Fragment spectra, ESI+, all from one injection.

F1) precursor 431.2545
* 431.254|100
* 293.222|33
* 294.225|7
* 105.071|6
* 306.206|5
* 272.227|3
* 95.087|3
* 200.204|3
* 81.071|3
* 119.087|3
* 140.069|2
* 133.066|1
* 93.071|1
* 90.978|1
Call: Low-mass fragments fit 95.087 C7H11+, 81.071 C6H9+. It comes off at 260 s.

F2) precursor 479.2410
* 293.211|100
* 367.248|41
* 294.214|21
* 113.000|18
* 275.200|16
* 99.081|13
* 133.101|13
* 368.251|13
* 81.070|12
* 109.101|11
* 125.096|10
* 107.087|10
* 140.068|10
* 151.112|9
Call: Low-mass fragments fit 133.101 C10H13+, 109.101 C8H13+, 81.070 C6H9+. It comes off at 261 s.

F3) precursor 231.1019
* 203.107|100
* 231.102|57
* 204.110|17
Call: Likely formula C14H14O3 ([M+H]+, ion C14H15O3+). Confidence 0.85. It comes off at 261 s.
Assigned peaks: 203.107 C13H15O2+ (CO lost) | 231.102 C14H15O3+ (precursor)

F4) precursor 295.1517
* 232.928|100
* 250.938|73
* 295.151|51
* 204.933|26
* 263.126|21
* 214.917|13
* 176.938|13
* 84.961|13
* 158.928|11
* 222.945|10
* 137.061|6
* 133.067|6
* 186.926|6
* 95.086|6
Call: Likely formula C14H24O5 ([M+Na]+, ion C14H24NaO5+). Some main peaks are unassigned, so the spectrum may be mixed. It comes off at 261 s.

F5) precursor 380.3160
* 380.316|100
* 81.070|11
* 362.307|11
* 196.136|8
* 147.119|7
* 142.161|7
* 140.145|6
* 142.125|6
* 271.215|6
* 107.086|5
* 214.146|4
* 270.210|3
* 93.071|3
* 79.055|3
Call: The ion is C23H42NO3+. It comes off at 262 s.

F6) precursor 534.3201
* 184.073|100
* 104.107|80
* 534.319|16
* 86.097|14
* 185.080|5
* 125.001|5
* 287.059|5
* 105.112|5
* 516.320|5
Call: Probably PC 18:2, C26H48NO8P, as [M+H]+. Confidence 0.87. It comes off at 262 s.
Assigned peaks: 86.097 C5H12N+ | 104.107 C5H14NO+ | 184.073 C5H15NO4P+ | 534.319 C26H49NO8P+ (precursor)

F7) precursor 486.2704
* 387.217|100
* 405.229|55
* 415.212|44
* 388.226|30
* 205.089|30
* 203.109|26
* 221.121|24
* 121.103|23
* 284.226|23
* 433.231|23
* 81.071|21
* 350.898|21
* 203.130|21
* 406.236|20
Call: Best ion formula, uncertain: C24H40NO9+. This scan alone may not settle the call. Confidence 0.73. It comes off at 264 s.
Assigned peaks: 81.071 C6H9+ | 203.130 C13H17NO+• | 205.089 C15H11N+• | 221.121 C16H15N+• | 387.217 C23H31O5+ (CH9NO4 lost) | 388.226 C23H32O5+• | 405.229 C23H33O6+ (CH7NO3 lost) | 406.236 C23H34O6+• | 415.212 C24H31O6+ (H9NO3 lost) | 433.231 C20H35NO9+•

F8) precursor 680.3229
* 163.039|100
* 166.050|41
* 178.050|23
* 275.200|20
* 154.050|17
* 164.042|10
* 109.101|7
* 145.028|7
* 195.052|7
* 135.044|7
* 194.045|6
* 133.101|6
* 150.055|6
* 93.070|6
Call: Low-mass fragments fit 133.101 C10H13+, 109.101 C8H13+, 93.070 C7H9+. It comes off at 264 s.

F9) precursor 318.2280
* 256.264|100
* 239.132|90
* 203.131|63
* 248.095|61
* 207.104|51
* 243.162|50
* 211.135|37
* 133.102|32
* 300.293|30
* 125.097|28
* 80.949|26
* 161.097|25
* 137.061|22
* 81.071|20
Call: Best ion formula, uncertain: C16H32NO5+. The call may need more than this one scan. It comes off at 264 s.

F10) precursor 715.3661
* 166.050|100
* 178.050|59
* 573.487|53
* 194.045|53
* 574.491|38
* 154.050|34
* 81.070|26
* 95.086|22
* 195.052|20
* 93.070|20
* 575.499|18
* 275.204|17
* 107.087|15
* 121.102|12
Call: Low-mass fragments fit 95.086 C7H11+, 93.070 C7H9+, 81.070 C6H9+. It comes off at 265 s.

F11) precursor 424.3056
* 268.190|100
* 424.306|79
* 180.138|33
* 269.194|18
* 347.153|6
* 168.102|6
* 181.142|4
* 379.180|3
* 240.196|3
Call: Tentative formulas, best first: C24H42NO5+ 0.36. It comes off at 265 s.

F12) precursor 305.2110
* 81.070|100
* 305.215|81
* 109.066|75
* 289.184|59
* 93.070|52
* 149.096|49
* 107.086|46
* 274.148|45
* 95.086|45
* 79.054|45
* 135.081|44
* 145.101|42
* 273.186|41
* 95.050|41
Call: Neutral losses: CH4O to 273.186. Low-mass fragments fit 145.101 C11H13+, 107.086 C8H11+, 95.086 C7H11+, 95.050 C6H7O+, 93.070 C7H9+, 81.070 C6H9+, 79.054 C6H7+. It comes off at 266 s.

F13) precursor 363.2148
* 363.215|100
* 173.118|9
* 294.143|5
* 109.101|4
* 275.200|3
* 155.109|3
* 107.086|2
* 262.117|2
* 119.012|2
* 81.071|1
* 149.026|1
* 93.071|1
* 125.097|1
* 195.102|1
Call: Likely formula C19H32O5 ([M+Na]+, ion C19H32NaO5+). This scan alone may not settle the call. Confidence 0.80. It comes off at 266 s.
Assigned peaks: 81.071 C6H9+ | 93.071 C7H9+ | 107.086 C8H11+ | 109.101 C8H13+ | 173.118 C9H17O3+ (C10H15NaO2 lost) | 195.102 C11H15O3+ (C8H17NaO2 lost) | 262.117 C13H19NaO4+• | 363.215 C19H32NaO5+ (precursor)

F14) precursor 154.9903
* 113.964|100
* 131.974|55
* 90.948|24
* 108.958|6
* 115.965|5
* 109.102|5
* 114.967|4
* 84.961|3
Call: Likely inorganic or metal-containing ion. Confidence 0.80. It comes off at 267 s.

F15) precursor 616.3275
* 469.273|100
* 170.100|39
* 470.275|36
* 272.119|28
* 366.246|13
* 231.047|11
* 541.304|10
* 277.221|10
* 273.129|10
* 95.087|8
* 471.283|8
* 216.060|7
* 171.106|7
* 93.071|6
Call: Low-mass fragments fit 95.087 C7H11+, 93.071 C7H9+. It comes off at 268 s.

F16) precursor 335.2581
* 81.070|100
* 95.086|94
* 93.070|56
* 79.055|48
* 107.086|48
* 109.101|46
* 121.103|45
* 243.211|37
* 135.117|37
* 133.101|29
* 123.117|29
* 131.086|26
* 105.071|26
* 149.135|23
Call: Tentative formulas, best first: C21H35O3+ 0.45. Low-mass fragments fit 135.117 C10H15+, 133.101 C10H13+, 131.086 C10H11+, 123.117 C9H15+, 109.101 C8H13+, 107.086 C8H11+, 95.086 C7H11+, 93.070 C7H9+, 81.070 C6H9+, 79.055 C6H7+. It comes off at 268 s.

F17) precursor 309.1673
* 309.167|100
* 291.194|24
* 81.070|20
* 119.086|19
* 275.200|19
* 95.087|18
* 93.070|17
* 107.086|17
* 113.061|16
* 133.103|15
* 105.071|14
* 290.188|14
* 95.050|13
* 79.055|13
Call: Likely formula C15H26O5 ([M+Na]+, ion C15H26NaO5+). It comes off at 270 s.

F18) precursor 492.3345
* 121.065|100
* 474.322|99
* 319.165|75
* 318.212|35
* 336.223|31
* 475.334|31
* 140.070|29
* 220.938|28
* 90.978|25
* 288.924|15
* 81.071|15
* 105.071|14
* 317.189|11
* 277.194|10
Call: Best ion formula, uncertain: C28H46NO6+. This scan alone may not settle the call. Some main peaks are unassigned, so the spectrum may be mixed. It comes off at 270 s.

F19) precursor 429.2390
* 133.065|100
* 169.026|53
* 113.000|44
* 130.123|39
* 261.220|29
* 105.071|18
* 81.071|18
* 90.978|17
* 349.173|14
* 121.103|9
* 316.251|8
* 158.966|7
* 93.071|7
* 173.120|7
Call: Likely formula C27H34O3 ([M+Na]+, ion C27H34NaO3+). Another ion of the same compound would help confirm this. Confidence 0.76. It comes off at 270 s.
Assigned peaks: 81.071 C6H9+ | 93.071 C7H9+ | 133.065 C9H9O+ | 169.026 C9H6NaO2+

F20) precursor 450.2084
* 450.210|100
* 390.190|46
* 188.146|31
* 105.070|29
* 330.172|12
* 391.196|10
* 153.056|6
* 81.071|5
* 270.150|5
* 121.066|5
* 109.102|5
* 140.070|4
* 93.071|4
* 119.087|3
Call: Low-mass fragments fit 109.102 C8H13+, 105.070 C8H9+, 93.071 C7H9+, 81.071 C6H9+. It comes off at 270 s.

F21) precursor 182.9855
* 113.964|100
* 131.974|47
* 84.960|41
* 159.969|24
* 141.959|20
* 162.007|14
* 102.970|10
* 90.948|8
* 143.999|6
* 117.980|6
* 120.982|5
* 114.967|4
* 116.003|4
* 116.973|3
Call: Likely inorganic or metal-containing ion. Confidence 0.80. It comes off at 272 s.

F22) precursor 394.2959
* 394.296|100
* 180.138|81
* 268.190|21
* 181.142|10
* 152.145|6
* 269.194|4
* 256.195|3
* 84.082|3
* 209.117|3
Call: Best ion formula, uncertain: C23H40NO4+. This scan alone may not settle the call. Confidence 0.79. It comes off at 273 s.
Assigned peaks: 180.138 C11H18NO+ | 268.190 C15H26NO3+ (C8H14O lost) | 394.296 C23H40NO4+ (precursor)

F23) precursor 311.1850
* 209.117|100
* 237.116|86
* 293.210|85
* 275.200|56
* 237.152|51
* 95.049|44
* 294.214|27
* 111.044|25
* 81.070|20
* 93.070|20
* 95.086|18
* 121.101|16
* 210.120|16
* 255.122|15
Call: Likely formula C17H26O5 ([M+H]+, ion C17H27O5+). Confidence 0.73. It comes off at 273 s.
Assigned peaks: 81.070 C6H9+ | 93.070 C7H9+ | 95.049 C6H7O+ | 95.086 C7H11+ | 111.044 C6H7O2+ | 121.101 C9H13+ (C8H14O5 lost) | 209.117 C12H17O3+ (C5H10O2 lost) | 255.122 C13H19O5+ (C4H8 lost)

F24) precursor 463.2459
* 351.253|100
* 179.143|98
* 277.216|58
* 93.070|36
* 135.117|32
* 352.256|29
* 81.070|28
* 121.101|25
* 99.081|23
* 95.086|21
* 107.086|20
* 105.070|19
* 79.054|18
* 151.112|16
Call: Low-mass fragments fit 135.117 C10H15+, 121.101 C9H13+, 107.086 C8H11+, 105.070 C8H9+, 95.086 C7H11+, 93.070 C7H9+, 81.070 C6H9+, 79.054 C6H7+. It comes off at 274 s.

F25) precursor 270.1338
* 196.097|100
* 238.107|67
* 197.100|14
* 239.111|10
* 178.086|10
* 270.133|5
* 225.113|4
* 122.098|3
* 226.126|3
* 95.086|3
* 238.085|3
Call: Best ion formula, uncertain: C13H20NO5+. Confidence 0.60. It comes off at 276 s.
Assigned peaks: 178.086 C10H12NO2+ (C3H8O3 lost) | 196.097 C10H14NO3+ (C3H6O2 lost) | 238.107 C12H16NO4+ (CH4O lost) | 270.133 C13H20NO5+ (precursor)

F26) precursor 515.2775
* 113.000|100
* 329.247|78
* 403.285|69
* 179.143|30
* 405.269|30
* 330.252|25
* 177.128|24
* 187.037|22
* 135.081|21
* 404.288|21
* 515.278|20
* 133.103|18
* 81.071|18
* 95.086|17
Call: Low-mass fragments fit 95.086 C7H11+, 81.071 C6H9+. It comes off at 276 s.

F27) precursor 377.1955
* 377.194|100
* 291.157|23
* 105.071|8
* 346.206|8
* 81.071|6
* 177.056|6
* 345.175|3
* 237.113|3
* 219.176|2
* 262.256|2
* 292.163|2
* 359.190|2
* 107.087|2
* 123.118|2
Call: Best ion formula, uncertain: C19H30NaO6+. This scan alone may not settle the call. Confidence 0.78. It comes off at 276 s.
Assigned peaks: 81.071 C6H9+ | 105.071 C8H9+ | 237.113 C13H17O4+ (C6H13NaO2 lost) | 291.157 C15H24NaO4+ (C4H6O2 lost) | 377.194 C19H30NaO6+ (precursor)

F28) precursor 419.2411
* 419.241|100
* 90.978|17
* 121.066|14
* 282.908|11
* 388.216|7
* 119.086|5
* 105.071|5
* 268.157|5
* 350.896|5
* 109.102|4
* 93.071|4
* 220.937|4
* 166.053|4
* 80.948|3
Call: Best ion formula, uncertain: C22H36NaO6+. Another ion of the same compound would help confirm this. It comes off at 278 s.

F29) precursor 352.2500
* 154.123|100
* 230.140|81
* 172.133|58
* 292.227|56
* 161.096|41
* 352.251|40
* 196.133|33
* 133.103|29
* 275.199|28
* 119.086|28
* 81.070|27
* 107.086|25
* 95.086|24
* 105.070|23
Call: Tentative formulas, best first: C20H34NO4+ 0.45. Low-mass fragments fit 119.086 C9H11+, 107.086 C8H11+, 105.070 C8H9+, 95.086 C7H11+, 81.070 C6H9+. It comes off at 278 s.

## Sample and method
Sample origin: Zea mays with Bacillus subtilis
MS platform: Q-Exactive
Preparation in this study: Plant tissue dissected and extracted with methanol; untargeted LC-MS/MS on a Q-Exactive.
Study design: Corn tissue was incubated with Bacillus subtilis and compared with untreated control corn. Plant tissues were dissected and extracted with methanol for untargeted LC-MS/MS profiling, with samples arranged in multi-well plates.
Extract: methanol
Material: corn plant tissue
Treatment: Bacillus subtilis inoculation
Study: Corn-Bacillus Interaction V
